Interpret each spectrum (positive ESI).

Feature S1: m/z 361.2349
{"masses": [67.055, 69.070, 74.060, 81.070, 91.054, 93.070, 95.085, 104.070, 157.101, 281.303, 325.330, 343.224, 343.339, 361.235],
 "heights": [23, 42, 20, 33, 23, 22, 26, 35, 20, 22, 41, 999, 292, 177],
 "ion": ["", "C5H9+", "", "", "", "", "", "", "", "", "", "C20H32NaO3+ loss of H2O", "", "precursor"]}
What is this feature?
Tentative composition C20H34NaO4+. tR 384 s.
Structure candidates for C20H34O4 [M+Na]+, most likely first: 11-Deoxy-PGE1, CCCCCC(O)C=CC1CCC(=O)C1CCCCCCC(=O)O: 0.14; other: 0.86

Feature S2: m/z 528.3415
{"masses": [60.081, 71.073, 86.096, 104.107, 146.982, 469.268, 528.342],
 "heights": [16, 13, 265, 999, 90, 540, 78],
 "ion": ["", "", "C5H12N+", "C5H14NO+", "C2H5NaO4P+", "C23H43NaO6P+ loss of C3H9N", "precursor"]}
Best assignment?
Probably LPC O-18:2, C26H52NO6P, as [M+Na]+. tR 371 s.

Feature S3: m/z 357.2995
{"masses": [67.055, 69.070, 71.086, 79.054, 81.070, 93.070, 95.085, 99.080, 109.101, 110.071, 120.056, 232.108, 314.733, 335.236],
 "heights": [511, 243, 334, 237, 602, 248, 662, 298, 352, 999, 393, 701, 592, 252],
 "ion": ["C5H7+", "C5H9+", "C5H11+", "C6H7+", "C6H9+", "C7H9+", "C7H11+", "C6H11O+", "C8H13+", "", "", "", "", ""]}
What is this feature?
Composition C21H41O4+; not identified further. tR 397 s.

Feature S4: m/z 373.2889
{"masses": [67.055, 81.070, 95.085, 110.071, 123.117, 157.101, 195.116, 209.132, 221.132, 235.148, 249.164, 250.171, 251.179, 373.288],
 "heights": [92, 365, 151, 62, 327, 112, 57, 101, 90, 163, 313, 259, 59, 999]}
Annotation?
Candidate ion formulas, none certain: C28H37+ (93% of fragment height). Assuming C28H37+: fragments: 251.179 C19H23+, 249.164 C19H21+, 235.148 C18H19+, 221.132 C17H17+, 209.132 C16H17+, 195.116 C15H15+, 157.101 C12H13+, 123.117 C9H15+, 95.085 C7H11+, 81.070 C6H9+, 67.055 C5H7+. tR 385 s.

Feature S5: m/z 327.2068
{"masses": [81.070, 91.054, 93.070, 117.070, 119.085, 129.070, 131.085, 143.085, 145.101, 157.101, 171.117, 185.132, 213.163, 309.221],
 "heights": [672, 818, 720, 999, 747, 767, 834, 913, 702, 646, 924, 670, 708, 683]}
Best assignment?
Small ions: 171.117 C13H15+, 157.101 C12H13+, 145.101 C11H13+, 143.085 C11H11+, 131.085 C10H11+, 129.070 C10H9+, 119.085 C9H11+, 117.070 C9H9+, 93.070 C7H9+, 91.054 C7H7+, 81.070 C6H9+. Often a marker: 91.054 (benzyl or tropylium); isomers are possible. Candidate ion formulas, none certain: C20H27N2O2+ (95% of fragment height). tR 388 s.

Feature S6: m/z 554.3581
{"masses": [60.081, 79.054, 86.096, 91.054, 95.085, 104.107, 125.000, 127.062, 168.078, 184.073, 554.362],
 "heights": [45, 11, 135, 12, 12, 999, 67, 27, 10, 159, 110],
 "ion": ["C3H10N+", "", "C5H12N+", "", "", "C5H14NO+", "C2H6O4P+", "", "", "C5H15NO4P+", "precursor"]}
Annotation?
Tentative composition C30H53NO6P+. Likely class: Glycerophospholipids. tR 372 s.

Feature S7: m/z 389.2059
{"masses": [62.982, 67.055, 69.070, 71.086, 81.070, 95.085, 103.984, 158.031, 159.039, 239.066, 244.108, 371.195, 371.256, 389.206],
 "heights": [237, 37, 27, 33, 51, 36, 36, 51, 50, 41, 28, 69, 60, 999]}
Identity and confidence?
Losses from the precursor: H2O to 371.195. Small ions: 95.085 C7H11+, 81.070 C6H9+, 71.086 C5H11+, 69.070 C5H9+, 67.055 C5H7+. tR 398 s.

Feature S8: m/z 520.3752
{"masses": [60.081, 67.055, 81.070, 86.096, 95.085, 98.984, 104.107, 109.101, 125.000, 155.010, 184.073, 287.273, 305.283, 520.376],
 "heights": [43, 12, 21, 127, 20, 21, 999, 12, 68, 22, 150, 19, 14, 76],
 "ion": ["C3H10N+", "", "", "C5H12N+", "", "", "C5H14NO+", "", "C2H6O4P+", "", "C5H15NO4P+", "", "", "precursor"]}
What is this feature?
Ion C27H55NO6P+, likely [M+H]+ of C27H54NO6P; structure open. Likely class: Glycerophospholipids. tR 390 s.

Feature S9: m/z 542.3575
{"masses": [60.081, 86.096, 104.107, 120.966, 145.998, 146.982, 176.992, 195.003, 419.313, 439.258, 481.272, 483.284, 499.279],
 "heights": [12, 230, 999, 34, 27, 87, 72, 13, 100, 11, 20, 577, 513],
 "ion": ["", "C5H12N+", "C5H14NO+", "", "", "C2H5NaO4P+", "C3H7NaO5P+", "", "", "", "", "C24H45NaO6P+ loss of C3H9N", ""]}
What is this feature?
Tentative composition C27H54NNaO6P+. tR 391 s.

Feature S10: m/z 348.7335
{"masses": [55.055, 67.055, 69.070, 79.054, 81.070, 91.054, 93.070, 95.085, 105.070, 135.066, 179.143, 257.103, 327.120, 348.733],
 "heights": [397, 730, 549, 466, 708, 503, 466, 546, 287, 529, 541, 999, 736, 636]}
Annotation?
Small ions: 135.066 C6H7N4+, 105.070 C8H9+, 95.085 C7H11+, 93.070 C7H9+, 91.054 C7H7+, 81.070 C6H9+, 79.054 C6H7+, 69.070 C5H9+, 67.055 C5H7+. Often a marker: 91.054 (benzyl or tropylium); isomers are possible. tR 379 s.

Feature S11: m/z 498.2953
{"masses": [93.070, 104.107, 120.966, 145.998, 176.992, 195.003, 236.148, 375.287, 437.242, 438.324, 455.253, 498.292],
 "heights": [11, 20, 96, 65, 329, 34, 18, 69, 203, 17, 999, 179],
 "ion": ["", "", "", "C2H6NNaO3P+", "C3H7NaO5P+", "", "", "C22H40NaO3+", "C22H39NaO5P+ loss of C2H7NO", "", "C22H41NaO6P+ loss of C2H5N", "precursor"]}
Annotation?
Ion C24H46NNaO6P+, likely [M+Na]+ of C24H46NO6P; structure open. Another ion of the same compound would help confirm this. tR 386 s.

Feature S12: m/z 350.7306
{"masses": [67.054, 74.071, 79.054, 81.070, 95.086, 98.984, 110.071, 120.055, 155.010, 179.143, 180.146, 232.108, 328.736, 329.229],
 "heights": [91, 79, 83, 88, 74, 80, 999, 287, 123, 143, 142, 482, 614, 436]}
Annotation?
Small ions: 120.055 C6H6N3+, 110.071 C5H8N3+, 95.086 C7H11+, 81.070 C6H9+, 79.054 C6H7+, 74.071 C2H8N3+, 67.054 C5H7+. Often a marker: 110.071 (histidine immonium); isomers are possible. tR 392 s.

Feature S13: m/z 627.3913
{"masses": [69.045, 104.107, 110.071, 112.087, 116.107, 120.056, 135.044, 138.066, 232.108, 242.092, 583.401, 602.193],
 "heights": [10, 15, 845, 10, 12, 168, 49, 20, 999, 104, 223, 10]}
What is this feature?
Losses from the precursor: CO2 to 583.401. Small ions: 120.056 C6H6N3+, 110.071 C5H8N3+. Often a marker: 110.071 (histidine immonium); isomers are possible. tR 374 s.

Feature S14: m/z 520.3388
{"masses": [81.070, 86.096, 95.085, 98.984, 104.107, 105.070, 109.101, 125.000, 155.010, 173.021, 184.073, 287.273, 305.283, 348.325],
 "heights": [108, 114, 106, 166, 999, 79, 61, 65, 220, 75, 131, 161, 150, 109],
 "ion": ["C6H9+", "C5H12N+", "C7H11+", "H4O4P+", "C5H14NO+", "C8H9+", "C8H13+", "C2H6O4P+", "C3H8O5P+", "C3H10O6P+", "C5H15NO4P+", "C21H35+", "C21H37O+", "C23H42NO+"]}
What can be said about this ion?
Tentatively the lipid LPE 21:2 (C26H50NO7P, [M+H]+). tR 391 s.

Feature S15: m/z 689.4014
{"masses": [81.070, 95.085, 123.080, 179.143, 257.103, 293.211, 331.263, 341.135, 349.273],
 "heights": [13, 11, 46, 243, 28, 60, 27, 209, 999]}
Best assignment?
Candidate ion formulas, none certain: C40H58NaO8+ (94% of fragment height). tR 393 s.

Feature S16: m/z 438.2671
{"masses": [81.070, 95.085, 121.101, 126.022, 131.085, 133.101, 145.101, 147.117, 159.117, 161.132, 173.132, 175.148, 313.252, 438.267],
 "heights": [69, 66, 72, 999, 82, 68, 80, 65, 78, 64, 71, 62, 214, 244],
 "ion": ["C6H9+", "C7H11+", "", "C2H8NO3S+", "C10H11+", "C10H13+", "C11H13+", "C11H15+", "C12H15+", "C12H17+", "C13H17+", "C13H19+", "C22H33O+", "precursor"]}
What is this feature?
Tentatively the lipid FA 22:5 amide of taurine (C24H39NO4S, [M+H]+). tR 380 s.

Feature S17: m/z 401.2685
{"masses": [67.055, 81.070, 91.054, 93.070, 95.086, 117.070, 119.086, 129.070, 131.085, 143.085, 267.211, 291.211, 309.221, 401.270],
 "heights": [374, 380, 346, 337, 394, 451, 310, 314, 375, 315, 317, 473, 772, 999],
 "ion": ["C5H7+", "C6H9+", "C7H7+", "C7H9+", "C7H11+", "C9H9+", "C9H11+", "C10H9+", "C10H11+", "C11H11+", "C20H27+", "C22H27+", "C22H29O+ loss of C3H8O3", "precursor"]}
What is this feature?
Tentatively the lipid MG 22:6;O (C25H38O5, [M+H-H2O]+). tR 376 s.

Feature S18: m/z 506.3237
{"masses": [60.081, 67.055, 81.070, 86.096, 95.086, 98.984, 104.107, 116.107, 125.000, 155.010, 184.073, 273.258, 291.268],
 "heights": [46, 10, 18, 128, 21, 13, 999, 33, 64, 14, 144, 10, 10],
 "ion": ["C3H10N+", "", "", "C5H12N+", "", "", "C5H14NO+", "", "C2H6O4P+", "", "C5H15NO4P+", "", ""]}
What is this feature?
Ion C25H49NO7P+, likely [M+H]+ of C25H48NO7P; structure open. Likely class: Glycerophospholipids. tR 379 s.

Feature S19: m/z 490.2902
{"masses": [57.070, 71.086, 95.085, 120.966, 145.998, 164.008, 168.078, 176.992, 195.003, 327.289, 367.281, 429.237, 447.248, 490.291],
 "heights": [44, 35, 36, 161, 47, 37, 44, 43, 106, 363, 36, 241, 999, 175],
 "ion": ["C4H9+", "", "", "", "C2H6NNaO3P+", "", "", "C3H7NaO5P+", "C3H9NaO6P+", "C20H39O3+", "", "C20H39NaO6P+ loss of C2H7NO", "C20H41NaO7P+ loss of C2H5N", "precursor"]}
Annotation?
Tentatively the lipid LPE 17:0 (C22H46NO7P, [M+Na]+). tR 387 s.

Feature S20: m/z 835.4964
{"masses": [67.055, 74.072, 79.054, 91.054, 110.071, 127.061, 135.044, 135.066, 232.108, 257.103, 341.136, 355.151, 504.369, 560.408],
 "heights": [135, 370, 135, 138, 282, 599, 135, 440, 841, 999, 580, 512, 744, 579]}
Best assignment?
Small ions: 135.066 C6H7N4+, 110.071 C5H8N3+, 91.054 C7H7+, 79.054 C6H7+, 74.072 C2H8N3+, 67.055 C5H7+. Often a marker: 110.071 (histidine immonium); isomers are possible. tR 372 s.

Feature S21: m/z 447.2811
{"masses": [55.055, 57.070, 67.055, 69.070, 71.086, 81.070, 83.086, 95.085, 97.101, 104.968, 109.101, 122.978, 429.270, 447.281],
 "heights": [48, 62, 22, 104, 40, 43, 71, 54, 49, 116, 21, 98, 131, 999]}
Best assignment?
Losses from the precursor: H2O to 429.270. Small ions: 109.101 C8H13+, 97.101 C7H13+, 95.085 C7H11+, 83.086 C6H11+, 81.070 C6H9+, 71.086 C5H11+, 69.070 C5H9+, 67.055 C5H7+. tR 397 s.

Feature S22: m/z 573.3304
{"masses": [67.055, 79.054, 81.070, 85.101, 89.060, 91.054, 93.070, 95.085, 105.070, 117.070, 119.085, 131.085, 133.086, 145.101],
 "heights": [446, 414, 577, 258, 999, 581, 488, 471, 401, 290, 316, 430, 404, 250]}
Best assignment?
Small ions: 145.101 C11H13+, 133.086 C6H13O3+, 131.085 C10H11+, 119.085 C9H11+, 117.070 C9H9+, 105.070 C8H9+, 95.085 C7H11+, 93.070 C7H9+, 91.054 C7H7+, 89.060 C4H9O2+, 85.101 C6H13+, 81.070 C6H9+, 79.054 C6H7+, 67.055 C5H7+. Often a marker: 133.086 (polyethylene glycol unit), 91.054 (benzyl or tropylium), 89.060 (polyethylene glycol unit); isomers are possible. Candidate ion formulas, none certain: C26H53O11S+ (96% of fragment height). tR 379 s.

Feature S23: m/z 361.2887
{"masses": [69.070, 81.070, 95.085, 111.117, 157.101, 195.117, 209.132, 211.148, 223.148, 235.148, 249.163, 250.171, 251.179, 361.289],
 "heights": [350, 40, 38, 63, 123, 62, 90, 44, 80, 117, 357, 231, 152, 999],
 "ion": ["C5H9+", "C6H9+", "C7H11+", "C8H15+", "C12H13+", "C15H15+", "C16H17+", "C16H19+", "C17H19+", "C18H19+", "C19H21+", "C19H22+•", "C19H23+", "precursor"]}
Annotation?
Tentative composition C27H37+. tR 395 s.

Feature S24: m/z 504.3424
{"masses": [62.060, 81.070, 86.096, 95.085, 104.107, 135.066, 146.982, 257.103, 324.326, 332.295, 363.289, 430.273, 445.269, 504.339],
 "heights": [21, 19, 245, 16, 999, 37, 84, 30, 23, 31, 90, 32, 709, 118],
 "ion": ["", "", "C5H12N+", "", "C5H14NO+", "", "C2H5NaO4P+", "", "", "", "C23H39O3+", "", "C21H43NaO6P+ loss of C3H9N", "precursor"]}
Best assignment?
Tentatively the lipid LPC O-16:0 (C24H52NO6P, [M+Na]+). tR 387 s.

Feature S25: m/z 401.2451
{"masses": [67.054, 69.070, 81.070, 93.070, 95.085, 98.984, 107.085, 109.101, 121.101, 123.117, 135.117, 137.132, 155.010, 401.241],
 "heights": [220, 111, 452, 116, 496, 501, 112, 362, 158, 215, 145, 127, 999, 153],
 "ion": ["C5H7+", "C5H9+", "C6H9+", "C7H9+", "C7H11+", "H4O4P+", "C8H11+", "C8H13+", "", "C9H15+", "C10H15+", "C10H17+", "C3H8O5P+", "precursor"]}
Identity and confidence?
Ion C21H38O5P+, likely [M+H]+ of C21H37O5P; structure open. tR 393 s.
Structure candidates for C21H37O5P [M+H]+, most likely first: CCC=CCC=CCC=CCCCCCCCCOCC1COP(=O)(O)O1 (in silico): 0.16; other: 0.84

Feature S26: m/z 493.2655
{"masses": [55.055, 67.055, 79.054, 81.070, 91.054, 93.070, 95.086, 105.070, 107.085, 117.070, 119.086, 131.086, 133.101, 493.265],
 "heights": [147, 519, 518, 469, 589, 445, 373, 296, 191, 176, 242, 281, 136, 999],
 "ion": ["C4H7+", "C5H7+", "C6H7+", "C6H9+", "C7H7+", "C7H9+", "C7H11+", "C8H9+", "C8H11+", "C9H9+", "C9H11+", "C10H11+", "C10H13+", "precursor"]}
What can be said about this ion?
Tentative composition C24H37N4O7+. This spectrum alone may not be enough to confirm it. tR 376 s.

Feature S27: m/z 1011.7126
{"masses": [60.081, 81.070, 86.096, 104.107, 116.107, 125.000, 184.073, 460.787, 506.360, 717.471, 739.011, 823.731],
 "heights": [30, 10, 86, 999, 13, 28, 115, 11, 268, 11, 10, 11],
 "ion": ["", "", "C5H12N+", "C5H14NO+", "", "", "C5H15NO4P+", "", "C26H53NO6P+", "", "", ""]}
What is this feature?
Tentatively the lipid LPC O-18:2 (C26H52NO6P, [2M+H]+). Another ion of the same compound would help confirm this. tR 374 s.

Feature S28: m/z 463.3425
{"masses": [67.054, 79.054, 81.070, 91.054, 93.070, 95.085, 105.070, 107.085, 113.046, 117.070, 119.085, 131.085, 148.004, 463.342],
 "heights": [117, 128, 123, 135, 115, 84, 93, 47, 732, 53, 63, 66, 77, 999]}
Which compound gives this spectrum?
Small ions: 131.085 C10H11+, 119.085 C9H11+, 117.070 C9H9+, 107.085 C8H11+, 105.070 C8H9+, 95.085 C7H11+, 93.070 C7H9+, 91.054 C7H7+, 81.070 C6H9+, 79.054 C6H7+, 67.054 C5H7+. Often a marker: 91.054 (benzyl or tropylium); isomers are possible. Candidate ion formulas, none certain: C29H43N4O+ (92% of fragment height). tR 398 s.

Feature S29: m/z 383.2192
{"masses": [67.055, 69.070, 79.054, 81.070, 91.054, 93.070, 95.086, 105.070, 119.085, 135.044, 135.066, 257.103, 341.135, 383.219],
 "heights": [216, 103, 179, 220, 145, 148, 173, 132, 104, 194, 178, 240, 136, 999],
 "ion": ["C5H7+", "C5H9+", "C6H7+", "C6H9+", "C7H7+", "C7H9+", "C7H11+", "C8H9+", "C9H11+", "C8H7O2+", "", "", "", "precursor"]}
What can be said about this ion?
Tentative composition C22H32NaO4+. tR 377 s.

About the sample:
Source given for the study: environmental samples
Mass spectrometer: Q Exactive
Sample: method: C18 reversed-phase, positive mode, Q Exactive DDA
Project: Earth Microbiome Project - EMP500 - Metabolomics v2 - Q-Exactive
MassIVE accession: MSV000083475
